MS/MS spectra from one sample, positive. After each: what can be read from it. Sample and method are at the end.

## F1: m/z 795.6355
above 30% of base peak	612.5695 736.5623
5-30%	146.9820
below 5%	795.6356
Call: Ion C44H89N2NaO6P+, likely [M+Na]+ of C44H89N2O6P; structure open. Retention time: 22.8 min.
Assigned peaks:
- 795.6356 = C44H89N2NaO6P+ precursor
- 736.5623 = C41H80NNaO6P+ (loss of C3H9N)
- 146.9820 = C2H5NaO4P+

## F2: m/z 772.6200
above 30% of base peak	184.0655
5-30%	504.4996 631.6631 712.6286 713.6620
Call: Tentative composition C44H87NO7P+. Retention time: 22.8 min.

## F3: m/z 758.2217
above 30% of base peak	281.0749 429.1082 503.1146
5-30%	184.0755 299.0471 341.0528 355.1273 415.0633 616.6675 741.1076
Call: Likely siloxane background ion. A better scan would help confirm this. Retention time: 22.8 min.

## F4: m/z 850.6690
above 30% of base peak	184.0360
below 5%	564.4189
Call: Tentative composition C50H93NO7P+. Retention time: 22.9 min.

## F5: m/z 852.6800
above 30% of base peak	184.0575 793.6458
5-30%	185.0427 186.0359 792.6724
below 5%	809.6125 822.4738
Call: Tentative composition C50H95NO7P+. A better scan would help confirm this. Retention time: 23.0 min.

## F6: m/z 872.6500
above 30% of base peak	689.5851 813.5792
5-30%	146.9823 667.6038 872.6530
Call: Ion C50H92NNaO7P+, likely [M+Na]+ of C50H92NO7P; structure open. Retention time: 23.0 min.
Assigned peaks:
- 872.6530 = C50H92NNaO7P+ precursor
- 813.5792 = C47H83NaO7P+ (loss of C3H9N)
- 667.6038 = C45H79O3+
- 146.9823 = C2H5NaO4P+

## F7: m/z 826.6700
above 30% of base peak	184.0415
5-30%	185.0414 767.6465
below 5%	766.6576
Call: Tentative composition C48H93NO7P+. A better scan would help confirm this. Much of the strong signal is not assigned to this ion. Retention time: 23.1 min.

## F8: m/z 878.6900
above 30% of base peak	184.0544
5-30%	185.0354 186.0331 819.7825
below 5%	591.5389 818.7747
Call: Tentative composition C52H95NO7P+. The selected precursor is its M+2 isotope peak. Retention time: 23.1 min.

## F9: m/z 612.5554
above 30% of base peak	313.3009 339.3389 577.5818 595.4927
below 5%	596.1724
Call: Tentative composition C37H74NO5+. A better scan would help confirm this. Much of the strong signal is not assigned to this ion. Retention time: 23.4 min.

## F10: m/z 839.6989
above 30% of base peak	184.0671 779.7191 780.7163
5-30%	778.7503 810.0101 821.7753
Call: Tentative composition C49H96N2O6P+. A better scan would help confirm this. Retention time: 23.4 min.

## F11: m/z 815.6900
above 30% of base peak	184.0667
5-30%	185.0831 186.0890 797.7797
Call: Tentative composition C47H94N2O6P+. The selected precursor is its M+2 isotope peak. Retention time: 23.5 min.

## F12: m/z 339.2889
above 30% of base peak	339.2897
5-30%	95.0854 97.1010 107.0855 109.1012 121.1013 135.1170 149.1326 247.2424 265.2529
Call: Ion C21H39O3+, likely [M+H-H2O]+ of C21H40O4; structure open. Retention time: 23.5 min.
Assigned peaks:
- 339.2897 = C21H39O3+ precursor
- 265.2529 = C18H33O+ (loss of C3H6O2)
- 247.2424 = C18H31+ (loss of C3H8O3)
- 149.1326 = C11H17+
- 135.1170 = C10H15+
- 121.1013 = C9H13+
- 109.1012 = C8H13+
- 107.0855 = C8H11+
- 97.1010 = C7H13+
- 95.0854 = C7H11+

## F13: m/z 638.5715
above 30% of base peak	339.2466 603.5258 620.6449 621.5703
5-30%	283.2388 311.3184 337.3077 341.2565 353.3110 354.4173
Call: Tentative composition C39H76NO5+. Retention time: 23.5 min.

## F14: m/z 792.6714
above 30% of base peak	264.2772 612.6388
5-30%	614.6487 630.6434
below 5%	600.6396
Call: Ion formula C48H90NO7+; adduct and structure open. A better scan would help confirm this. Retention time: 23.5 min.

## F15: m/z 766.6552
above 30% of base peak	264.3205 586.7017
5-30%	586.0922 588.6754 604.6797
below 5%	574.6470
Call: Ion formula C46H88NO7+; adduct and structure open. A better scan would help confirm this. Much of the strong signal is not assigned to this ion. Retention time: 23.6 min.

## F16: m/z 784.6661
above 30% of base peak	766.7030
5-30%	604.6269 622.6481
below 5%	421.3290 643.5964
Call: Tentative composition C46H90NO8+. A better scan would help confirm this. Much of the strong signal is not assigned to this ion. Retention time: 23.6 min.

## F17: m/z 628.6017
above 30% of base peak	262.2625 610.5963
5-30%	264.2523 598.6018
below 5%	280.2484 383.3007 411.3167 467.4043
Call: Likely inorganic or metal-containing ion. A better scan would help confirm this. Retention time: 23.7 min.

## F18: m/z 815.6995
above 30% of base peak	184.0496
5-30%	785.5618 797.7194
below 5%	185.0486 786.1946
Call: A weak lead: SM 42:1;O2, C47H95N2O6P, [M+H]+. Retention time: 23.8 min.

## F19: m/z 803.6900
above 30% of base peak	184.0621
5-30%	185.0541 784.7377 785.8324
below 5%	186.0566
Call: Tentative composition C46H94N2O6P+. The selected precursor is its M+2 isotope peak. Retention time: 23.8 min.

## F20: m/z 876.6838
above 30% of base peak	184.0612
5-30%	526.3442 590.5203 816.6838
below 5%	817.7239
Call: Likely the lipid PC O-44:6 (C52H94NO7P, [M+H]+). A better scan would help confirm this. Retention time: 23.8 min.
Assigned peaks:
- 526.3442 = C29H51O6P+•
- 184.0612 = C8H10NO4+

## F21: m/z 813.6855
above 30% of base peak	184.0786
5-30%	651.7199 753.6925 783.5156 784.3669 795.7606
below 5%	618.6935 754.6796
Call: Tentative composition C47H94N2O6P+. A better scan would help confirm this. Much of the strong signal is not assigned to this ion. Retention time: 23.8 min.

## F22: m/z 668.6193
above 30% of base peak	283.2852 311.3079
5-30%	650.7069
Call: Ion formula C41H82NO5+; adduct and structure open. A better scan would help confirm this. Retention time: 23.9 min.

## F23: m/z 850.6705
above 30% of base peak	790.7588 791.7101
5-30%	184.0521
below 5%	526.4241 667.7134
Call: Tentative composition C50H93NO7P+. A better scan would help confirm this. Much of the strong signal is not assigned to this ion. Retention time: 23.9 min.

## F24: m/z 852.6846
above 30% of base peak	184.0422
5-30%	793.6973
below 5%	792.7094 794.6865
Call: Tentative composition C50H95NO7P+. A better scan would help confirm this. Retention time: 24.0 min.

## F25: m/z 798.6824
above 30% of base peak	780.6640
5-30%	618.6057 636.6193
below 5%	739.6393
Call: Tentative composition C47H92NO8+. Retention time: 24.0 min.

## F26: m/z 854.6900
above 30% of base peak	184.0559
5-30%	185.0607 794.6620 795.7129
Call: Tentative composition C50H95NO7P+. The selected precursor is its M+2 isotope peak. Retention time: 24.0 min.

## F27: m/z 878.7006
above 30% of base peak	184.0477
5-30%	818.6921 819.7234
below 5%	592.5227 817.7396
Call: Tentative composition C52H97NO7P+. A better scan would help confirm this. Retention time: 24.1 min.

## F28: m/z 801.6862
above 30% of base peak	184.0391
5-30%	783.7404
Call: Tentative composition C46H94N2O6P+. A better scan would help confirm this. Retention time: 24.1 min.

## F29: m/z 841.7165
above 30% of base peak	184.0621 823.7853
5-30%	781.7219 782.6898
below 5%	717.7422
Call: Tentative composition C49H98N2O6P+. A better scan would help confirm this. Retention time: 24.2 min.

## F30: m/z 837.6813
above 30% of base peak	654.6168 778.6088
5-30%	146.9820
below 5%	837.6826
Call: Likely the lipid SM 42:1;O2 (C47H95N2O6P, [M+Na]+). Retention time: 24.3 min.
Assigned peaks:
- 837.6826 = C47H95N2NaO6P+ precursor
- 778.6088 = C44H86NNaO6P+ (loss of C3H9N)
- 146.9820 = C2H5NaO4P+

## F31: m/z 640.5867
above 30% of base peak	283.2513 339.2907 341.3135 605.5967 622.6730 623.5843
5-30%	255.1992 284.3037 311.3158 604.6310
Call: Tentative composition C39H78NO5+. Retention time: 24.4 min.
Assigned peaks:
- 339.2907 = C21H39O3+
- 255.1992 = C18H25N+•

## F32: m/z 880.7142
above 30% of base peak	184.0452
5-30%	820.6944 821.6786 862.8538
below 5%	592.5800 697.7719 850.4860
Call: Tentative composition C52H99NO7P+. Retention time: 24.4 min.

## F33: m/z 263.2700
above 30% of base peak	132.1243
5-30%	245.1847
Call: Tentative composition C14H35N2O2+. A better scan would help confirm this. Retention time: 24.4 min.

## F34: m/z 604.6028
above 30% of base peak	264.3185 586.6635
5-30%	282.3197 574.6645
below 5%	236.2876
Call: Tentative composition C40H78NO2+. A better scan would help confirm this. Much of the strong signal is not assigned to this ion. Retention time: 24.5 min.

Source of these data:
Acquired on: LTQ Velos ETD
Preparation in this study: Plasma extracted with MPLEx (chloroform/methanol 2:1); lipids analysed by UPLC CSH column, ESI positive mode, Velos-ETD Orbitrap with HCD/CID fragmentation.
Run type: pooled QC
Method: LC-MS/MS lipidomics, positive mode
Study: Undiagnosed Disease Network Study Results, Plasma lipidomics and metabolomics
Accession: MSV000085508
